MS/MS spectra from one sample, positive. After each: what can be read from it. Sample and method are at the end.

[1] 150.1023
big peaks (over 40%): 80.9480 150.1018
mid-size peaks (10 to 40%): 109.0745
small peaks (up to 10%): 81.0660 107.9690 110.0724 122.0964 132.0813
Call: Tentative composition C8H12N3+. This scan alone may not settle the call. Eluted at 14.2 min.

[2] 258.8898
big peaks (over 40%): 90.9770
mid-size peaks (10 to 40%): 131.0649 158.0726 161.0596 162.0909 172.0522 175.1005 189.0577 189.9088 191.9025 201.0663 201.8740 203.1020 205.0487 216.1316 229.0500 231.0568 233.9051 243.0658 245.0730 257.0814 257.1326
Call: Probably not a sample metabolite as such: salt cluster ion, CH5O4Cl2Na3K+. This scan alone may not settle the call. Confidence 0.94. Eluted at 14.2 min.

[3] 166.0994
big peaks (over 40%): 124.0868 [C6H10N3+ (C2H2O lost)] 166.0998
mid-size peaks (10 to 40%): 83.0570 93.0615 124.0063 125.0609 125.0825
Call: Likely formula C8H11N3O ([M+H]+, ion C8H12N3O+). Confidence 0.81. Eluted at 14.2 min.
Ranked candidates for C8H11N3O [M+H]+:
N-(4,6-dimethylpyrimidin-2-yl)acetamide, CC(=O)Nc1nc(C)cc(C)n1, p=0.10
other, p=0.90

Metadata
Organism or sample type: Citrus sinensis
Instrument: maXis 4G
Preparation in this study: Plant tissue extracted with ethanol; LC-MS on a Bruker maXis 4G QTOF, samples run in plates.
Material: Budwood
Health: Sick
Strain: Parson Brown
Genotype: rootstock: Sour Orange
Hlb disease rating: 4.5
Data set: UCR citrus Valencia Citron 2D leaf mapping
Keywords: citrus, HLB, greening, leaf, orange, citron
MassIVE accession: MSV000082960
